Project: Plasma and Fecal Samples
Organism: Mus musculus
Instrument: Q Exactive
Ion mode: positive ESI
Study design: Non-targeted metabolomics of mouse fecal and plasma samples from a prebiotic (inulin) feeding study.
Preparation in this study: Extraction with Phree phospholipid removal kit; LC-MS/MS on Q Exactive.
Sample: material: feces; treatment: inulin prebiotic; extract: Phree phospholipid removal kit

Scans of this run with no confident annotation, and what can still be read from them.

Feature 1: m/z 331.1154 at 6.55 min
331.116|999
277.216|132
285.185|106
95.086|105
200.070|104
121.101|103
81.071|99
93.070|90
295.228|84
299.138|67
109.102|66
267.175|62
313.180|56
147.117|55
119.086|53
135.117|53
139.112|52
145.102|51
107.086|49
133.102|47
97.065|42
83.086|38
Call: Ion formula probably C16H20NaO6+. Confidence 0.53.
Peak assignments: 81.071 C6H9+; 83.086 C6H11+; 93.070 C7H9+; 95.086 C7H11+; 97.065 C6H9O+; 107.086 C8H11+; 109.102 C8H13+; 119.086 C9H11+; 121.101 C9H13+; 133.102 C10H13+; 135.117 C10H15+; 139.112 C9H15O+; 145.102 C11H13+; 147.117 C11H15+; 331.116 C16H20NaO6+ (precursor)

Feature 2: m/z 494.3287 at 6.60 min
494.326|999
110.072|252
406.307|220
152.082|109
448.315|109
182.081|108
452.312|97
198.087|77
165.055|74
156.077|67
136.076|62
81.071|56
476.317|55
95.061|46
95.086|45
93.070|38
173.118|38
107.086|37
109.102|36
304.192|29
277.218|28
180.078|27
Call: By mass alone: 173.118 C9H17O3+, 156.077 C6H10N3O2+, 152.082 C7H10N3O+, 136.076 C8H10NO+, 109.102 C8H13+, 107.086 C8H11+, 95.086 C7H11+, 95.061 C5H7N2+, 93.070 C7H9+, 81.071 C6H9+. Often a marker: 136.076 (tyrosine immonium); isomers are possible.

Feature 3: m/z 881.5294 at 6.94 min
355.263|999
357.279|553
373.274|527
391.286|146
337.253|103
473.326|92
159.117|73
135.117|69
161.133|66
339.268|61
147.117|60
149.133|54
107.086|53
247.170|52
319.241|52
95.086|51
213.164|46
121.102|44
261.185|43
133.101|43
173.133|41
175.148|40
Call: By mass alone: 161.133 C12H17+, 159.117 C12H15+, 149.133 C11H17+, 147.117 C11H15+, 135.117 C10H15+, 107.086 C8H11+, 95.086 C7H11+.

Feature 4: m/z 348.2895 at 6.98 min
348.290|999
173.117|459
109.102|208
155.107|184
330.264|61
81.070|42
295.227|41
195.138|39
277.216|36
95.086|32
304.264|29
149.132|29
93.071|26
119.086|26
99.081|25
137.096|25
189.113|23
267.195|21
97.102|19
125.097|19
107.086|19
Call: Ion formula probably C22H38NO2+.

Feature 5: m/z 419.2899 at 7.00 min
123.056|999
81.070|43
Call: Candidate ion formulas, none certain: C24H39N2O4+ (score 0.65, explains 94%). If right, neutral C24H38N2O4, [M+H]+. If C24H39N2O4+: peaks explained: 123.056 C6H7N2O+, 81.070 C6H9+.

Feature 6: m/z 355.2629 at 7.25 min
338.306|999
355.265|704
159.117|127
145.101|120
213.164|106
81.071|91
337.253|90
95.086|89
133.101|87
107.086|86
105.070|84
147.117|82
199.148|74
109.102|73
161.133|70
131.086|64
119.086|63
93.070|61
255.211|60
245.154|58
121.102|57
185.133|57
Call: Ion formula C24H35O2+; adduct and structure open. Possibly formed in the source.

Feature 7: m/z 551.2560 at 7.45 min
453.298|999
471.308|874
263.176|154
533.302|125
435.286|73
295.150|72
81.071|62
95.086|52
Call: By mass alone: 95.086 C7H11+, 81.071 C6H9+.

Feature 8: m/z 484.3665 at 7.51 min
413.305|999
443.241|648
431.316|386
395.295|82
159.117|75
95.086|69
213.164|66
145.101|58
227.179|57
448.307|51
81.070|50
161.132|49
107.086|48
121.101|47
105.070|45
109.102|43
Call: Likely CC(CCCC(CO)C(=O)O)C1CCC2C3C(O)CC4CC(O)CCC4(C)C3CC(O)C12C or a close isomer (C27H46O6, [M+NH4]+). Confidence 0.78.
Structure candidates for C27H46O6 [M+NH4]+, most likely first: CC(CCCC(CO)C(=O)O)C1CCC2C3C(O)CC4CC(O)CCC4(C)C3CC(O)C12C (8%); CC(CCC(O)C(C)C(=O)O)C1CCC2C3C(O)CC4CC(O)CCC4(C)C3CC(O)C12C (7%); CC(CCCC(C)C1CCC2C3C(O)CC4CC(O)CC(O)C4(C)C3CC(O)C12C)C(=O)O (3%); not listed (82%)
Peak assignments: 81.070 C6H9+; 95.086 C7H11+; 105.070 C8H9+; 107.086 C8H11+; 109.102 C8H13+; 121.101 C9H13+; 145.101 C11H13+; 159.117 C12H15+; 161.132 C12H17+; 213.164 C16H21+; 227.179 C17H23+; 395.295 C27H39O2+; 413.305 C27H41O3+; 431.316 C27H43O4+

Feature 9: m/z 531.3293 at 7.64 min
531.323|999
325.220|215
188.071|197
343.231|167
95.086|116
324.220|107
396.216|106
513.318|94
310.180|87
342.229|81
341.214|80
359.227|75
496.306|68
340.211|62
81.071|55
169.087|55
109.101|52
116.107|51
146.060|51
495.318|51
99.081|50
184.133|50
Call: By mass alone: 169.087 C9H13O3+, 116.107 C6H14NO+, 109.101 C8H13+, 99.081 C6H11O+, 95.086 C7H11+, 81.071 C6H9+.

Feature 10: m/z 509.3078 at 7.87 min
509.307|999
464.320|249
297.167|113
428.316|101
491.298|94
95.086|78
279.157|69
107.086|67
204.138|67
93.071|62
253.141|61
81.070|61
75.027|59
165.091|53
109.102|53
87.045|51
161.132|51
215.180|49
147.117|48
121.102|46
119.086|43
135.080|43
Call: Precursor loses H2O to 491.298. By mass alone: 161.132 C12H17+, 147.117 C11H15+, 121.102 C9H13+, 119.086 C9H11+, 109.102 C8H13+, 107.086 C8H11+, 95.086 C7H11+, 93.071 C7H9+, 87.045 C4H7O2+, 81.070 C6H9+.

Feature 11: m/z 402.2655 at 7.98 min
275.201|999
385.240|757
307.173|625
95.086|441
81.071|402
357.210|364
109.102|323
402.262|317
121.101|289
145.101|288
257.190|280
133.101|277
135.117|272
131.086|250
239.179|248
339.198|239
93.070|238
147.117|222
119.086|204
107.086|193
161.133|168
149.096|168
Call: Ion formula probably C21H40NO4S+. Confidence 0.69.
Peak assignments: 81.071 C6H9+; 93.070 C7H9+; 95.086 C7H11+; 107.086 C8H11+; 109.102 C8H13+; 119.086 C9H11+; 121.101 C9H13+; 131.086 C10H11+; 133.101 C10H13+; 135.117 C10H15+; 145.101 C11H13+; 147.117 C11H15+; 149.096 C10H13O+; 161.133 C12H17+; 239.179 C18H23+; 257.190 C18H25O+; 275.201 C18H27O2+; 307.173 C18H27O2S+; 339.198 C19H31O3S+; 357.210 C19H33O4S+; 385.240 C21H37O4S+

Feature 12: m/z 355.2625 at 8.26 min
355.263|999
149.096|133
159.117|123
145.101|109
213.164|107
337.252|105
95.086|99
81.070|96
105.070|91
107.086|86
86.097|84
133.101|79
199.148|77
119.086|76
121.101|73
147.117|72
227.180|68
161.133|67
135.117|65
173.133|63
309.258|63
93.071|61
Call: Precursor loses H2O to 337.252, CH2O2 to 309.258. By mass alone: 173.133 C13H17+, 161.133 C12H17+, 159.117 C12H15+, 149.096 C10H13O+, 147.117 C11H15+, 145.101 C11H13+, 135.117 C10H15+, 133.101 C10H13+, 121.101 C9H13+, 119.086 C9H11+, 107.086 C8H11+, 105.070 C8H9+, 95.086 C7H11+, 93.071 C7H9+, 86.097 C5H12N+, 81.070 C6H9+. Often a marker: 86.097 (leucine or isoleucine immonium); isomers are possible.

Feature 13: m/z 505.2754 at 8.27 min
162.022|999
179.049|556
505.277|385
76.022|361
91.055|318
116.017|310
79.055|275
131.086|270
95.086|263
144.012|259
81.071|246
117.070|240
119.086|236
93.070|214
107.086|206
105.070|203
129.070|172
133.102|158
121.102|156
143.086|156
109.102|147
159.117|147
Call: By mass alone: 159.117 C12H15+, 143.086 C11H11+, 133.102 C10H13+, 131.086 C10H11+, 129.070 C10H9+, 121.102 C9H13+, 119.086 C9H11+, 117.070 C9H9+, 109.102 C8H13+, 107.086 C8H11+, 105.070 C8H9+, 95.086 C7H11+, 93.070 C7H9+, 91.055 C7H7+, 81.071 C6H9+, 79.055 C6H7+. Often a marker: 91.055 (benzyl or tropylium); isomers are possible.

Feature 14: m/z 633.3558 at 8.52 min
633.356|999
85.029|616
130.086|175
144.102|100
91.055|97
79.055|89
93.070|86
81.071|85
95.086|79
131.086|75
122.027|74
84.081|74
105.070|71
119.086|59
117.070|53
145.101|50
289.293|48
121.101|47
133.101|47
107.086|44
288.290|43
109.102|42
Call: By mass alone: 145.101 C11H13+, 144.102 C7H14NO2+, 133.101 C10H13+, 131.086 C10H11+, 130.086 C6H12NO2+, 121.101 C9H13+, 119.086 C9H11+, 117.070 C9H9+, 109.102 C8H13+, 107.086 C8H11+, 105.070 C8H9+, 95.086 C7H11+, 93.070 C7H9+, 91.055 C7H7+, 85.029 C4H5O2+, 84.081 C5H10N+, 81.071 C6H9+, 79.055 C6H7+. Often a marker: 91.055 (benzyl or tropylium); isomers are possible.

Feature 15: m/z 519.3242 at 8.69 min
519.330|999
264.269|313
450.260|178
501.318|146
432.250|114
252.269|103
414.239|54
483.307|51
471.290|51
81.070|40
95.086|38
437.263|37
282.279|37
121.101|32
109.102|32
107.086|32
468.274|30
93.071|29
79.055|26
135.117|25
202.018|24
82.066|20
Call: By mass alone: 135.117 C10H15+, 121.101 C9H13+, 109.102 C8H13+, 107.086 C8H11+, 95.086 C7H11+, 93.071 C7H9+, 82.066 C5H8N+, 81.070 C6H9+, 79.055 C6H7+.

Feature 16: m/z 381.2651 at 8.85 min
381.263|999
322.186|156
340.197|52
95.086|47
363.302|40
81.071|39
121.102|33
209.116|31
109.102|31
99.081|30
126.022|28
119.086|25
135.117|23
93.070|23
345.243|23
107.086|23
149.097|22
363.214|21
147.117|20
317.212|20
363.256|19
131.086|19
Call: Ion formula probably C22H37O5+. This spectrum alone may not be enough to confirm it. Confidence 0.58.
Peak assignments: 81.071 C6H9+; 93.070 C7H9+; 95.086 C7H11+; 99.081 C6H11O+; 107.086 C8H11+; 109.102 C8H13+; 119.086 C9H11+; 121.102 C9H13+; 131.086 C10H11+; 135.117 C10H15+; 147.117 C11H15+; 149.097 C10H13O+; 317.212 C20H29O3+; 345.243 C22H33O3+; 381.263 C22H37O5+ (precursor)

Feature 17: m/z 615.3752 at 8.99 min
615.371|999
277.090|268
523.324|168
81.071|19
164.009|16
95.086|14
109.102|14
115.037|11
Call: Ion formula probably C30H56NaO11+. Confidence 0.50.
Peak assignments: 81.071 C6H9+; 95.086 C7H11+; 109.102 C8H13+; 115.037 C3H8NaO3+; 277.090 C9H18NaO8+; 523.324 C27H48NaO8+; 615.371 C30H56NaO11+ (precursor)

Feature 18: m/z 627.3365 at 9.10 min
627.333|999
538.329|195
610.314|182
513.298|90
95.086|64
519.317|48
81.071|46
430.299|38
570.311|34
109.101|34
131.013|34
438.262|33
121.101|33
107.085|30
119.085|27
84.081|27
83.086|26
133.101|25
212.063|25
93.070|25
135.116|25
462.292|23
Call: By mass alone: 133.101 C10H13+, 121.101 C9H13+, 119.085 C9H11+, 109.101 C8H13+, 107.085 C8H11+, 95.086 C7H11+, 93.070 C7H9+, 84.081 C5H10N+, 83.086 C6H11+, 81.071 C6H9+. Candidate ion formulas, none certain: C33H47N4O8+ (score 0.23, explains 92%).

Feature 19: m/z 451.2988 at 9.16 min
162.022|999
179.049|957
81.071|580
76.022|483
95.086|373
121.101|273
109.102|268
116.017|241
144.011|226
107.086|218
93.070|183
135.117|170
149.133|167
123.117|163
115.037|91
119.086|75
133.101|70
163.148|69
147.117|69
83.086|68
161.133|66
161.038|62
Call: Ion formula probably C25H43N2O3S+. Likely class: Carboxylic acids and derivatives. Confidence 0.79.
Peak assignments: 76.022 C2H6NS+; 81.071 C6H9+; 83.086 C6H11+; 93.070 C7H9+; 95.086 C7H11+; 107.086 C8H11+; 109.102 C8H13+; 116.017 C4H6NOS+; 119.086 C9H11+; 121.101 C9H13+; 123.117 C9H15+; 133.101 C10H13+; 135.117 C10H15+; 144.011 C5H6NO2S+; 147.117 C11H15+; 149.133 C11H17+; 161.133 C12H17+; 162.022 C5H8NO3S+; 163.148 C12H19+

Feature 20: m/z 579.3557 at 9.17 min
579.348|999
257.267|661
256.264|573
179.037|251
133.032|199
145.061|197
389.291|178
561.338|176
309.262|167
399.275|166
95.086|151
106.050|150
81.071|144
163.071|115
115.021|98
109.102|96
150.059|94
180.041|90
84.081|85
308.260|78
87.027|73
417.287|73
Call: By mass alone: 145.061 C5H9N2O3+, 109.102 C8H13+, 106.050 C3H8NO3+, 95.086 C7H11+, 84.081 C5H10N+, 81.071 C6H9+.

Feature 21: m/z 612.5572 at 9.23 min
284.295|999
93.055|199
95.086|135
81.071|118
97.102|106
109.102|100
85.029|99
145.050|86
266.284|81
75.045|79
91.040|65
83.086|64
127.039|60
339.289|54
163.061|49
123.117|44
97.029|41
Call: Ion formula probably C37H74NO5+. Confidence 0.70.
Peak assignments: 75.045 C3H7O2+; 81.071 C6H9+; 83.086 C6H11+; 85.029 C4H5O2+; 91.040 C3H7O3+; 93.055 C3H9O3+; 95.086 C7H11+; 97.029 C5H5O2+; 97.102 C7H13+; 109.102 C8H13+; 123.117 C9H15+; 127.039 C6H7O3+; 145.050 C6H9O4+; 163.061 C6H11O5+; 266.284 C18H36N+; 284.295 C18H38NO+; 339.289 C21H39O3+

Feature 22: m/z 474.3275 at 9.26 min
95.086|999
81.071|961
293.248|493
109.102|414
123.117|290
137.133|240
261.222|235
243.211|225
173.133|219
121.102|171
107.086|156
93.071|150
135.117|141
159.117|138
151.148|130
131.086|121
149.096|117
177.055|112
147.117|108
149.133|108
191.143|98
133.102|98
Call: By mass alone: 173.133 C13H17+, 159.117 C12H15+, 151.148 C11H19+, 149.133 C11H17+, 149.096 C10H13O+, 147.117 C11H15+, 137.133 C10H17+, 135.117 C10H15+, 133.102 C10H13+, 131.086 C10H11+, 123.117 C9H15+, 121.102 C9H13+, 109.102 C8H13+, 107.086 C8H11+, 95.086 C7H11+, 93.071 C7H9+, 81.071 C6H9+.
